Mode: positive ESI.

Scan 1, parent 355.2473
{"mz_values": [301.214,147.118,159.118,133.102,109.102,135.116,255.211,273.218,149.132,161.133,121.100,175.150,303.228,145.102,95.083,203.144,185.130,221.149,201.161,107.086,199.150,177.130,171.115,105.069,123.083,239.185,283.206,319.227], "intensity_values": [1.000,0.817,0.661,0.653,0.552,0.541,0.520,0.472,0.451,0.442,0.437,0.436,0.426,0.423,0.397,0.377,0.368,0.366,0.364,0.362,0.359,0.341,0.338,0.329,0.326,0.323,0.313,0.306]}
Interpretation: C20H35O5+; most likely C20H34O5 as [M+H]+. No structure assigned. Eluted at 4.8 min.
Peak formulas, by exact mass: 95.083 = C7H11+; 105.069 = C8H9+; 107.086 = C8H11+; 109.102 = C8H13+; 121.100 = C9H13+; 133.102 = C10H13+; 135.116 = C10H15+; 145.102 = C11H13+; 149.132 = C11H17+; 159.118 = C12H15+; 161.133 = C12H17+; 171.115 = C13H15+; 255.211 = C19H27+; 273.218 = C19H29O+; 283.206 = C20H27O+; 301.214 = C20H29O2+; 319.227 = C20H31O3+
Candidates for C20H34O5 [M+H]+, with the chance of each: CC1CCC2(CO)C(C(=O)O)=CCCC2C1(C)CCC(CO)CCO 34%; something else 66%

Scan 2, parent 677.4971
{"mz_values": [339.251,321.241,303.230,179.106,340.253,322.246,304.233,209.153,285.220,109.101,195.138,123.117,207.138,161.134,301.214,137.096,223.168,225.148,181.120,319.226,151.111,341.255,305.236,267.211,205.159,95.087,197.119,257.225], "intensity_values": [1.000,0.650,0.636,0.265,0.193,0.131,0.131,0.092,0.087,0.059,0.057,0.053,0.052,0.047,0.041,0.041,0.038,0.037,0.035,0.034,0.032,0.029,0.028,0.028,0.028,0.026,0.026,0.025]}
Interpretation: The ion at 339.251 would be the monomer if this is a proton-bound dimer. Low-mass fragments fit 123.117 C9H15+, 109.101 C8H13+. Formula: undetermined. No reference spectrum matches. Eluted at 4.9 min.

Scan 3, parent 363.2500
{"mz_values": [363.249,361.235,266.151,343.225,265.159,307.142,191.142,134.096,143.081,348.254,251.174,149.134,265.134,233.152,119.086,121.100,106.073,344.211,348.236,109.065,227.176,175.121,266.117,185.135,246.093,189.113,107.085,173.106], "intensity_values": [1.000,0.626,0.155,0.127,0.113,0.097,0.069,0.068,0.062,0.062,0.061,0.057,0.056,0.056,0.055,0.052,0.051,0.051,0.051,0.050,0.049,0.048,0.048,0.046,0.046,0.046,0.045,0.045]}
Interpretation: Tentative composition C20H36NaO4+. Another ion of the same compound would help confirm this. Eluted at 5.1 min.

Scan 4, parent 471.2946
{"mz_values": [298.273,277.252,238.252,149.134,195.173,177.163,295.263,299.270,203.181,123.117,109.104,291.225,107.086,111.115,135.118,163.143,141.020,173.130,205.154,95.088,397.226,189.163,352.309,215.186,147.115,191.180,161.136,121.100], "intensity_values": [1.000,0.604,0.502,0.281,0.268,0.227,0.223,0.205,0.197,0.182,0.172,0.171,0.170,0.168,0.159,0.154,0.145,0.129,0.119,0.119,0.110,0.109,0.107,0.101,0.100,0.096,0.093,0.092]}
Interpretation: Mass differences fit C6H8O6 to 295.263. Low-mass fragments fit 135.118 C10H15+, 123.117 C9H15+, 111.115 C8H15+, 107.086 C8H11+. Formula: undetermined. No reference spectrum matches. Eluted at 5.2 min.

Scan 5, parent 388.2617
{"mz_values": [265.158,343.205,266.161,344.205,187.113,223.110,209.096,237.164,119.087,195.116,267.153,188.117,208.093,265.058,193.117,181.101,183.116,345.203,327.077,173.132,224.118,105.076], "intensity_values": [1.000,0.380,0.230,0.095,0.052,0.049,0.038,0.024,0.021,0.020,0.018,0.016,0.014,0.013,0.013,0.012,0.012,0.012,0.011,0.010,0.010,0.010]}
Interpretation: Tentative composition C27H34NO+. Eluted at 5.3 min.
Peak formulas, by exact mass: 223.110 = C16H15O+; 265.158 = C19H21O+; 343.205 = C25H27O+

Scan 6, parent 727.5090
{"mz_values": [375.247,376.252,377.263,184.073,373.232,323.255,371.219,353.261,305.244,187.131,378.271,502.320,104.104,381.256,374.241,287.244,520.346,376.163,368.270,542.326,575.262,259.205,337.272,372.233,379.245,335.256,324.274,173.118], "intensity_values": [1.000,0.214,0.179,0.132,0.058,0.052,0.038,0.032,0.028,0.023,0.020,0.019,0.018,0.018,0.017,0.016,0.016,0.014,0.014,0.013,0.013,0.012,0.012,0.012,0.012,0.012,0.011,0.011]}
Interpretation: Tentative composition C42H72NaO8+. Eluted at 5.7 min.
Peak formulas, by exact mass: 373.232 = C21H34NaO4+; 375.247 = C21H36NaO4+; 377.263 = C21H38NaO4+

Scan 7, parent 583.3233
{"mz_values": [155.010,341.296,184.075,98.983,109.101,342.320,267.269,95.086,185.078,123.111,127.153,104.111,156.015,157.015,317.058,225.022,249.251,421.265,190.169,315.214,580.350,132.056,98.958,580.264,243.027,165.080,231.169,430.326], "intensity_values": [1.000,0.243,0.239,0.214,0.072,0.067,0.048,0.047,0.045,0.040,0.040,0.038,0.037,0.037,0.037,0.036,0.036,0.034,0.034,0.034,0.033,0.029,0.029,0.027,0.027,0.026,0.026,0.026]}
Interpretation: Probably LPI 18:0, C27H53O12P, as [M+H-H2O]+. This scan alone may not settle the call. Eluted at 6.8 min.
Peak formulas, by exact mass: 95.086 = C7H11+; 98.983 = H4O4P+; 109.101 = C8H13+; 155.010 = C3H8O5P+; 267.269 = C18H35O+

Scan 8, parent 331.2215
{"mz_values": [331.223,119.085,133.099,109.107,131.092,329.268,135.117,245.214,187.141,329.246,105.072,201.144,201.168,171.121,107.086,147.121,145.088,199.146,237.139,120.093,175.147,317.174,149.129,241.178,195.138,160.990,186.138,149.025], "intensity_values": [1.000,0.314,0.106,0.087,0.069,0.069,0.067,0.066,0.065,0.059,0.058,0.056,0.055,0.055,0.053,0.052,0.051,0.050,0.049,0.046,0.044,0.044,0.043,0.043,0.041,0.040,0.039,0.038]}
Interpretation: The ion is C19H32NaO3+. Another ion of the same compound would help confirm this. Eluted at 7.0 min.

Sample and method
Source given for the study: animalia
Mass spectrometer: maXis
Preparation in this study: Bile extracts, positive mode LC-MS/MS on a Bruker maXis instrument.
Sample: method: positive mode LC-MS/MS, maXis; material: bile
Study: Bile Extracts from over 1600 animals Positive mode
